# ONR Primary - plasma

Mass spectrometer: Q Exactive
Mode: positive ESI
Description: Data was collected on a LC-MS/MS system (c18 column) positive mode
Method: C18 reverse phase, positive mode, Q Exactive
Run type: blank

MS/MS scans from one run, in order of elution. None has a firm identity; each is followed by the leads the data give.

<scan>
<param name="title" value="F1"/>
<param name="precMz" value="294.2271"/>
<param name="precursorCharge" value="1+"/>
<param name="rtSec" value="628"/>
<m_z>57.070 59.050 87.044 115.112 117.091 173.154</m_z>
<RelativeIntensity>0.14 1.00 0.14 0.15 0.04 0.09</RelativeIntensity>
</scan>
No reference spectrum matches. Formula: undetermined.

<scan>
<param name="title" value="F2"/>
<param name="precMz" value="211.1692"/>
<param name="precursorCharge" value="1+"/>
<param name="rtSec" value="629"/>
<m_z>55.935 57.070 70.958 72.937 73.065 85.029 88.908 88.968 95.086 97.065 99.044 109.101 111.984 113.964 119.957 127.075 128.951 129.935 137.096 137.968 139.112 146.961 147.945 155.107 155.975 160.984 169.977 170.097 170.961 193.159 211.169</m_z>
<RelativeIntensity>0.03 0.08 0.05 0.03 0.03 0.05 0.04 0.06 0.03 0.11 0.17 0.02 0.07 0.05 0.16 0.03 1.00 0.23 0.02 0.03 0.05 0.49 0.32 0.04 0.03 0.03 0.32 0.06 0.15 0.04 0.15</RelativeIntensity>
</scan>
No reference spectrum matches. Formula: undetermined.

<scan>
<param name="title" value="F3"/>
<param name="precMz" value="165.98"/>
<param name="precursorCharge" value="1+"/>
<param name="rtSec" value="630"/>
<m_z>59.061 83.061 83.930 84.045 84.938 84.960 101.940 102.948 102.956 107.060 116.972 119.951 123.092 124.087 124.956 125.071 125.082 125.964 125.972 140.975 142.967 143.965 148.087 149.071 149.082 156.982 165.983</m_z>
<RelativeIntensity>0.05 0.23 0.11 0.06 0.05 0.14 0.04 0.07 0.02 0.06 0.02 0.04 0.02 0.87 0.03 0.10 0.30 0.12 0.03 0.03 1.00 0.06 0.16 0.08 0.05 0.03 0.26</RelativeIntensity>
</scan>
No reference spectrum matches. Formula: undetermined.

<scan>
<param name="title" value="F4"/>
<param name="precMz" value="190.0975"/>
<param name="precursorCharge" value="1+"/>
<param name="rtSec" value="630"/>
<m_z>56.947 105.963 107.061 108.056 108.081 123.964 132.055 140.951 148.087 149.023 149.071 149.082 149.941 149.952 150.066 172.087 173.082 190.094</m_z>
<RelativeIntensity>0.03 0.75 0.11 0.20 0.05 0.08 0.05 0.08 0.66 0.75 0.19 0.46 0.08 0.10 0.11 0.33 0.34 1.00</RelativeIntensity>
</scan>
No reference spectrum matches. Formula: undetermined.

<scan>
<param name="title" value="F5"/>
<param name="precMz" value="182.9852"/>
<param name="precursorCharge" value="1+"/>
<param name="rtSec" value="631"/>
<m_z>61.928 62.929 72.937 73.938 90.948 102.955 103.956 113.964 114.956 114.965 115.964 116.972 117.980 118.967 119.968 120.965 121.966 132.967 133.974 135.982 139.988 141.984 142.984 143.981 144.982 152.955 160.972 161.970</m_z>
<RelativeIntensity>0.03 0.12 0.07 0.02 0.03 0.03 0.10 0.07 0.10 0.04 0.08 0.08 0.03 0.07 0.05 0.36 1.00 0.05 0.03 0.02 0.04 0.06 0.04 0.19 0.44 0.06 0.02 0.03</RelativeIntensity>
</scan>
Reads as inorganic or metal-containing ion.

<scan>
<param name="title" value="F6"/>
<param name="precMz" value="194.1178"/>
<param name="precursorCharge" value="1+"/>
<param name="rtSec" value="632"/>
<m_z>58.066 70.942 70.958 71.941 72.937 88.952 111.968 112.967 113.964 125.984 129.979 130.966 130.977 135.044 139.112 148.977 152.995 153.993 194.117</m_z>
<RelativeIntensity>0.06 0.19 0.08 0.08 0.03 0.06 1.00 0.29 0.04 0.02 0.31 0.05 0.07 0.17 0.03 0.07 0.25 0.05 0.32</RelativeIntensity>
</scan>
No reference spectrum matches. Formula: undetermined.

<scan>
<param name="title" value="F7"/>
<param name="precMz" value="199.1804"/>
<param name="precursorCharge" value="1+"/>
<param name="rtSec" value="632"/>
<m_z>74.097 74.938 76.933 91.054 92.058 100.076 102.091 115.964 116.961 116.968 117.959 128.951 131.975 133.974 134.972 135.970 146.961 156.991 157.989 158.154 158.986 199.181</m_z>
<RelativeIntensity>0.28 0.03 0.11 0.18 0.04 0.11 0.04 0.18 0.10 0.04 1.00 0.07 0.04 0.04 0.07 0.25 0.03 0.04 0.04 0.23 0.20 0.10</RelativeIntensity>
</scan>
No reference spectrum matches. Formula: undetermined.

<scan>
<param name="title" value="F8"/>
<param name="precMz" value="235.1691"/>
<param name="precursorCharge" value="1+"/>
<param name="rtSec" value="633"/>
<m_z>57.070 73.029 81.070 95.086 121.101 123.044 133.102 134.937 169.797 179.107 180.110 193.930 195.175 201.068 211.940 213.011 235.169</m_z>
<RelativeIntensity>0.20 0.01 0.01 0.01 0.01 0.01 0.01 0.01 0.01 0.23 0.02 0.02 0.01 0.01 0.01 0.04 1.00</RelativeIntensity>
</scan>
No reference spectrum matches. Formula: undetermined.

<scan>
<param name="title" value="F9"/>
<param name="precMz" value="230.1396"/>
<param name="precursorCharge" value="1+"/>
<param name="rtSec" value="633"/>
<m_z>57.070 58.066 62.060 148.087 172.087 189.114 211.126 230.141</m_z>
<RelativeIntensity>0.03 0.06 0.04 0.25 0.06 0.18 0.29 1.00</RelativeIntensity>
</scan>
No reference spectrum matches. Formula: undetermined.

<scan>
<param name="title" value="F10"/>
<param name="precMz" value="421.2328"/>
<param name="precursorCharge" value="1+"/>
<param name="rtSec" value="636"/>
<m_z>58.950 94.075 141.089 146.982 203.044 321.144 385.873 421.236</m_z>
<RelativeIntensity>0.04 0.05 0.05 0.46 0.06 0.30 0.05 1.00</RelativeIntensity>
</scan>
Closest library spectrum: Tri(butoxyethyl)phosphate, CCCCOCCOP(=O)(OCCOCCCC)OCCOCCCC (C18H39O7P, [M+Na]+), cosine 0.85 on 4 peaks; too weak to name it. Formula: undetermined.

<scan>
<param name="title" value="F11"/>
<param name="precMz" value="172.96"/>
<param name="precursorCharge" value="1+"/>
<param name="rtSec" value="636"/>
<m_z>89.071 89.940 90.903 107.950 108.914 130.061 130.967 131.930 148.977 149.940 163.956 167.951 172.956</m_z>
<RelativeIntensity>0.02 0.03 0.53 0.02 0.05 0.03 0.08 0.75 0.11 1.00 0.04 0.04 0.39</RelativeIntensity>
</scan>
Reads as inorganic or metal-containing ion.

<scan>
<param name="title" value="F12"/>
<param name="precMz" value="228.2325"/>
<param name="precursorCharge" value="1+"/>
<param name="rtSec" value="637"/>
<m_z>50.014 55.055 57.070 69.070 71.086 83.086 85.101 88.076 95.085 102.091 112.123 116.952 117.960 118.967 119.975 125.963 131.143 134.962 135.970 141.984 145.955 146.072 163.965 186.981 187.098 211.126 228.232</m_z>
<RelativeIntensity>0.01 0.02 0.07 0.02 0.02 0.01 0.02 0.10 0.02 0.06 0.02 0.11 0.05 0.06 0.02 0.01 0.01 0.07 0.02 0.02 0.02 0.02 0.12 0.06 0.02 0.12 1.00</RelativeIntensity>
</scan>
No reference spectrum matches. Formula: undetermined.

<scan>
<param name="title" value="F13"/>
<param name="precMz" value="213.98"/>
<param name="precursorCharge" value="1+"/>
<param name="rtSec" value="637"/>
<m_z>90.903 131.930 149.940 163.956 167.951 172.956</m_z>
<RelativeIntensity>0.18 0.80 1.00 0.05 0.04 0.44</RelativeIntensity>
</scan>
Reads as inorganic or metal-containing ion.

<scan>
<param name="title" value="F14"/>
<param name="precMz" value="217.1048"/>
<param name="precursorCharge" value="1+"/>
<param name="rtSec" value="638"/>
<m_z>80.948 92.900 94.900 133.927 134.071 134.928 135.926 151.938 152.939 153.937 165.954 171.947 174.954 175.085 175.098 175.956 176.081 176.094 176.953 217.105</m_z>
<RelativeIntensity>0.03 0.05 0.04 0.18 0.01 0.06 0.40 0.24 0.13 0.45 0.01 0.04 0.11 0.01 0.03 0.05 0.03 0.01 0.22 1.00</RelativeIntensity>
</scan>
Reads as inorganic or metal-containing ion. This scan alone may not settle the call.

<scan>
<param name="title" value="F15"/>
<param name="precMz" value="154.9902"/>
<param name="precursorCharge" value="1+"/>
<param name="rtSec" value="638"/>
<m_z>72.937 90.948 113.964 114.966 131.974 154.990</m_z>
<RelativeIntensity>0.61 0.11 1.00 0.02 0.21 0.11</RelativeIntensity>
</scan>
Reads as inorganic or metal-containing ion.

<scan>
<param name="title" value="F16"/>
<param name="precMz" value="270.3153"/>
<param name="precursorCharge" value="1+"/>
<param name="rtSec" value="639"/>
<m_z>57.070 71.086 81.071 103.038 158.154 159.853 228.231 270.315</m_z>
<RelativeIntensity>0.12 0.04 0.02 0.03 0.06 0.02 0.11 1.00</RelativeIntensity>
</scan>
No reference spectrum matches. Formula: undetermined.
